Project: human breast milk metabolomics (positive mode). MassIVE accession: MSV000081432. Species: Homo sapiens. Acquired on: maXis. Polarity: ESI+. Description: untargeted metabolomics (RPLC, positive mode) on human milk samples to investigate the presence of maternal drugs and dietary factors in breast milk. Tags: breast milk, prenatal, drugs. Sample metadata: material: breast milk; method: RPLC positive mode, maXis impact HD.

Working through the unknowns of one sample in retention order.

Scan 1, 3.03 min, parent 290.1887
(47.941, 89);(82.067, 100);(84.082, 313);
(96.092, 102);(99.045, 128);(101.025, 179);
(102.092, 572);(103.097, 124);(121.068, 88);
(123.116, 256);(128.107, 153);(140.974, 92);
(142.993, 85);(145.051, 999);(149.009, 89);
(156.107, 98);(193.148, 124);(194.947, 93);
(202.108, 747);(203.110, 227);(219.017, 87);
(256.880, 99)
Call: Small ions: 84.082 C5H10N+.

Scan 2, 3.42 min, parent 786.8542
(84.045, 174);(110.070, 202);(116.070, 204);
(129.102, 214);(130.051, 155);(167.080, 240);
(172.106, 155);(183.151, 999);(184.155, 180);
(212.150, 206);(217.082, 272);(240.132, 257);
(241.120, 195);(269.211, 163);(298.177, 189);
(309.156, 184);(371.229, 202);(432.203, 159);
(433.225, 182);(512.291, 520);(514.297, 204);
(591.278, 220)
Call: Small ions: 116.070 C5H10NO2+, 84.045 C4H6NO+.

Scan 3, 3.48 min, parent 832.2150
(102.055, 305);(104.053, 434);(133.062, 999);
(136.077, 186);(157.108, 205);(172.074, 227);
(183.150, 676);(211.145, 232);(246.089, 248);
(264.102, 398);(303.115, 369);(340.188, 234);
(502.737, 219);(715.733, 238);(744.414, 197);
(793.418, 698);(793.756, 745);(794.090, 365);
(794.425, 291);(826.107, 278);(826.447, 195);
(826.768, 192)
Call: Small ions: 102.055 C4H8NO2+.

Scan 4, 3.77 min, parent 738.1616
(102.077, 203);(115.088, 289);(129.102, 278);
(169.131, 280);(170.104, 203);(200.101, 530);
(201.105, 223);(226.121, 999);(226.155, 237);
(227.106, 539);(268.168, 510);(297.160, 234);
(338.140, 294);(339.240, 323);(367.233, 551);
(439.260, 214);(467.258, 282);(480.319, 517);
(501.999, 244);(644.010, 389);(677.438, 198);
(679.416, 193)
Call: Small ions: 115.088 C5H11N2O+.

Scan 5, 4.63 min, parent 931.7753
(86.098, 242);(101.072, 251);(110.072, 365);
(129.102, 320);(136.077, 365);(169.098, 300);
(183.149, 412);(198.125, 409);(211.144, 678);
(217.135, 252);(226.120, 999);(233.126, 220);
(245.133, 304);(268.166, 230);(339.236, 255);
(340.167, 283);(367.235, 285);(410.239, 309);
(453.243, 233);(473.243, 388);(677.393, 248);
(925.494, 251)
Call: Small ions: 101.072 C4H9N2O+, 86.098 C5H12N+.

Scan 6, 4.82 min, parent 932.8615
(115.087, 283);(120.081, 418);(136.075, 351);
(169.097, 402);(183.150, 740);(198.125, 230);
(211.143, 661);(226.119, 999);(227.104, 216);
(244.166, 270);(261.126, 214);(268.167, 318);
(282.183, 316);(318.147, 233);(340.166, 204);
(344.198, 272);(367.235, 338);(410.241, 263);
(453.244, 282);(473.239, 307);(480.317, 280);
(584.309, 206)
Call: Best ion formula, uncertain: C59H114NO6+. A better scan would help confirm this. Some main peaks are unassigned, so the spectrum may be mixed.

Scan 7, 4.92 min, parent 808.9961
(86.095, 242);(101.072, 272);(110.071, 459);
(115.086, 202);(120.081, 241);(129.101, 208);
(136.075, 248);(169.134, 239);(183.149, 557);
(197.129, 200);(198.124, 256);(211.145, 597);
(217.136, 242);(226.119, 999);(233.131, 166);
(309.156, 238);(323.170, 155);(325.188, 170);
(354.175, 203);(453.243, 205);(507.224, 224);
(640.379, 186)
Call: Small ions: 115.086 C5H11N2O+, 101.072 C4H9N2O+, 86.095 C5H12N+.

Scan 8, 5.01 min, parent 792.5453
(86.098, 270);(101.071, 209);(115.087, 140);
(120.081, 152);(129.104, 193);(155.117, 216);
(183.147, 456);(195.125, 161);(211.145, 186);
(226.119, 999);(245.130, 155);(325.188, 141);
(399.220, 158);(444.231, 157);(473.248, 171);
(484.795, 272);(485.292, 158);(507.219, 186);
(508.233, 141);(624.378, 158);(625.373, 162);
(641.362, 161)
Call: Small ions: 129.104 C6H13N2O+, 120.081 C8H10N+, 115.087 C5H11N2O+, 101.071 C4H9N2O+, 86.098 C5H12N+.
